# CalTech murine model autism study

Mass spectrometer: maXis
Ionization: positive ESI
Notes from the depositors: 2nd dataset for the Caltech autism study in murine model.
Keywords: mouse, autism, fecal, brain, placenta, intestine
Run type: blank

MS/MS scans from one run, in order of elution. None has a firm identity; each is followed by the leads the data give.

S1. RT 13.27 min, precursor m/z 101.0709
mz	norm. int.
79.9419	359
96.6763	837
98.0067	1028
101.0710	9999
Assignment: Tentative composition C4H9N2O+. A better scan would help confirm this.

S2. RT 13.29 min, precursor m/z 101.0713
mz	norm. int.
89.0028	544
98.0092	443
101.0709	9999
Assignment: Tentative composition C4H9N2O+. A better scan would help confirm this.

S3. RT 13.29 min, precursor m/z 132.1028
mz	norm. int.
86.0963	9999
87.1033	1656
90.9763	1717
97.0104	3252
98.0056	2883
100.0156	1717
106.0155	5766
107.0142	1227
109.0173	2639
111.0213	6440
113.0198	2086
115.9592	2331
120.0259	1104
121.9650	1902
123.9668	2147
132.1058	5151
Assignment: Mass differences fit CH2O2 to 86.0963. Formula: undetermined. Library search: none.

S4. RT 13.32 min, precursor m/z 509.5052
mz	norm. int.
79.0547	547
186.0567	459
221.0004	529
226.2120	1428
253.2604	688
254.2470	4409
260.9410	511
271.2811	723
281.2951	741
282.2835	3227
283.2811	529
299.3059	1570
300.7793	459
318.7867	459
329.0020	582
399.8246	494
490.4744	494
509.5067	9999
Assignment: Ion formula C32H65N2O2+; adduct and structure open. A better scan would help confirm this.

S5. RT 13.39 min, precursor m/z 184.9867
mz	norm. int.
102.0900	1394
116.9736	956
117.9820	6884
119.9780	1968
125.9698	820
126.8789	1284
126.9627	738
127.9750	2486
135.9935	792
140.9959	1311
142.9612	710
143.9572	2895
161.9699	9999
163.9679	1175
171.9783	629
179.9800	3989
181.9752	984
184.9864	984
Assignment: Reads as inorganic or metal-containing ion. Estimated probability 0.80.

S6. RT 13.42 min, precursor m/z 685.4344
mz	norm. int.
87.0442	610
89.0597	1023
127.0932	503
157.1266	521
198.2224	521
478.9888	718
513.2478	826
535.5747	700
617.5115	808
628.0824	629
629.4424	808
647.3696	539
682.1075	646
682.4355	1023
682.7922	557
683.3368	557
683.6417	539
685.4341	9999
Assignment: Ion formula C42H63NaO4P+; adduct and structure open. This ion alone may not settle the call.

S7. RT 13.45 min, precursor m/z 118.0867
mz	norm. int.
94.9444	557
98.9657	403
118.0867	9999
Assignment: Tentative composition C5H12NO2+.

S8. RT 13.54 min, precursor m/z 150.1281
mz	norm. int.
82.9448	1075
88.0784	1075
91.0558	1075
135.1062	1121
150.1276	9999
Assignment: Tentative composition C10H16N+. A better scan would help confirm this.

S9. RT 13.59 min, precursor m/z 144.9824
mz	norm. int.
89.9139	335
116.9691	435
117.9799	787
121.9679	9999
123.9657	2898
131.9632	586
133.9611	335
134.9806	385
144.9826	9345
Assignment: Reads as inorganic or metal-containing ion. Estimated probability 0.80.

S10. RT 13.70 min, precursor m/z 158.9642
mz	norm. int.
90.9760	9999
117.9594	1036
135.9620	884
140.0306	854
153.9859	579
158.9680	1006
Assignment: Likely salt cluster ion: C2H2O4Na3+. A better scan would help confirm this. Estimated probability 0.94.

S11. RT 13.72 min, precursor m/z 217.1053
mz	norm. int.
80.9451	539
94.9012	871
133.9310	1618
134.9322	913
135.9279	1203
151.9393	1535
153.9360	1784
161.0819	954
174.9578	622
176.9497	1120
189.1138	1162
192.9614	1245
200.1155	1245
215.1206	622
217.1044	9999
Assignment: Reads as inorganic or metal-containing ion. A better scan would help confirm this. Estimated probability 0.78.

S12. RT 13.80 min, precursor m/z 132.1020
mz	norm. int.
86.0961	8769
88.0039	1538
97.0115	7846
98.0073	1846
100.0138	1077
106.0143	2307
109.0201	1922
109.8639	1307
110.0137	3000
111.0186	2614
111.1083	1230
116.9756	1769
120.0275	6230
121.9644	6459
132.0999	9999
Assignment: Mass differences fit CH2O2 to 86.0961. Formula: undetermined. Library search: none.

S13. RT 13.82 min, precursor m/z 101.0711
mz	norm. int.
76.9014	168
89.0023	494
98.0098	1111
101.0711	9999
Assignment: Tentative composition C4H9N2O+.

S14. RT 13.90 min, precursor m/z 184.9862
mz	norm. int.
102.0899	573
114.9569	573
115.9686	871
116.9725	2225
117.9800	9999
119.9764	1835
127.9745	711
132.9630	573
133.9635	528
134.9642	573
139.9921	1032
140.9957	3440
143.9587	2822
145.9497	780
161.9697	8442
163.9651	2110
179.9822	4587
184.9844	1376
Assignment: Reads as inorganic or metal-containing ion. Estimated probability 0.80.

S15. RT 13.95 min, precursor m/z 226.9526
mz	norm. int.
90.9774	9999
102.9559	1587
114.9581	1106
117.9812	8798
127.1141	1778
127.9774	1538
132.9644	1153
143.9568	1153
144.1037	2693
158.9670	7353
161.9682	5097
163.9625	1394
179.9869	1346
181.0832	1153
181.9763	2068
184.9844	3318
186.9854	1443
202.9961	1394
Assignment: Reads as inorganic or metal-containing ion. Estimated probability 0.80.

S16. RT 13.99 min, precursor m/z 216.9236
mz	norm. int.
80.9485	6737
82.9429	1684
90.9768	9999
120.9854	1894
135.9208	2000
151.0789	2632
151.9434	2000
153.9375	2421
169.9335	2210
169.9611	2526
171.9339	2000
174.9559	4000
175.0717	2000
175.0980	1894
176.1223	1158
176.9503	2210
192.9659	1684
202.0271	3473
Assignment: Likely salt cluster ion: C2O2ClF3Na3+. A better scan would help confirm this. Estimated probability 0.95.

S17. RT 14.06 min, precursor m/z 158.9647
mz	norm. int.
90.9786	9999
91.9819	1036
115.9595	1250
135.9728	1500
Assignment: Reads as inorganic or metal-containing ion. Estimated probability 0.80.

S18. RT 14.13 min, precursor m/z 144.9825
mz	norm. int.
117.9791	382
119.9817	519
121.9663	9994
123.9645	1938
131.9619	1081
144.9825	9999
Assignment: Reads as inorganic or metal-containing ion. Estimated probability 0.80.

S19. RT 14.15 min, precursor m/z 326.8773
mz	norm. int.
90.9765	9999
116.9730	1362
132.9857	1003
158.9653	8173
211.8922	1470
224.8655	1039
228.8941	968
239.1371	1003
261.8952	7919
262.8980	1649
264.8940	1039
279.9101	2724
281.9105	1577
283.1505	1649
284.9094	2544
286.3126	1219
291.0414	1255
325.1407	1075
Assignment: Reads as inorganic or metal-containing ion. A better scan would help confirm this. Estimated probability 0.58.

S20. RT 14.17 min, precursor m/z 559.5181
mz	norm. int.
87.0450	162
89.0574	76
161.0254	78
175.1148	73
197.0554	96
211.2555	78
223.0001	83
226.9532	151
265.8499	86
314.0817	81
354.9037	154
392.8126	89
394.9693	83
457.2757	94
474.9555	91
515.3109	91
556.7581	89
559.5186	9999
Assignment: Ion formula C34H68N2NaO2+; adduct and structure open. This ion alone may not settle the call.

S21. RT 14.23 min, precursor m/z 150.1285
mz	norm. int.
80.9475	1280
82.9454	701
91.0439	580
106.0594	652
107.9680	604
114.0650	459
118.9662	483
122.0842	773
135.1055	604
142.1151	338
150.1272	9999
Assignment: Tentative composition C10H16N+. A better scan would help confirm this.

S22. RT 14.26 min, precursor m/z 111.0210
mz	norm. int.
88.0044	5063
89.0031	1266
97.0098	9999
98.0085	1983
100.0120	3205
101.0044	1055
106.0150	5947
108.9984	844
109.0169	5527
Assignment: Ion formula C2H8O3P+; adduct and structure open. A better scan would help confirm this. Much of the strong signal is not assigned to this ion.

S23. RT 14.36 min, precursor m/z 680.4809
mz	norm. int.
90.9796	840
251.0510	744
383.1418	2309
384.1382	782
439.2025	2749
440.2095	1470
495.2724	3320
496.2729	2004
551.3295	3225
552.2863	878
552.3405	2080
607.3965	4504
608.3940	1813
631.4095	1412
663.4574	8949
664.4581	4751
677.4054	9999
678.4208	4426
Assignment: Tentative composition C42H67NO4P+. Estimated probability 0.58.
Peak assignments: 663.4574 = C42H64O4P+ loss of NH3; 551.3295 = C34H48O4P+ loss of C8H19N; 439.2025 = C26H32O4P+; 384.1382 = C21H23NO4P+; 383.1418 = C22H24O4P+

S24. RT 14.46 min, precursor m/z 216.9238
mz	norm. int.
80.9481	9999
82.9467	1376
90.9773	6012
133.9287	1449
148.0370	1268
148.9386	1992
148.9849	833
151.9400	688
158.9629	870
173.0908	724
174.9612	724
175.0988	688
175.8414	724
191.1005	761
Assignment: Likely salt cluster ion: C2H2O4ClNa4+. Estimated probability 0.97.

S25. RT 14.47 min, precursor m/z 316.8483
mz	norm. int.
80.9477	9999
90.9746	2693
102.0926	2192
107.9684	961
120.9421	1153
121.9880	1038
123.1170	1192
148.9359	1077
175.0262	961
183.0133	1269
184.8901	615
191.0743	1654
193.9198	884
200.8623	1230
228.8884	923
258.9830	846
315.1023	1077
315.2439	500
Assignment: Reads as inorganic or metal-containing ion. A better scan would help confirm this. Estimated probability 0.72.
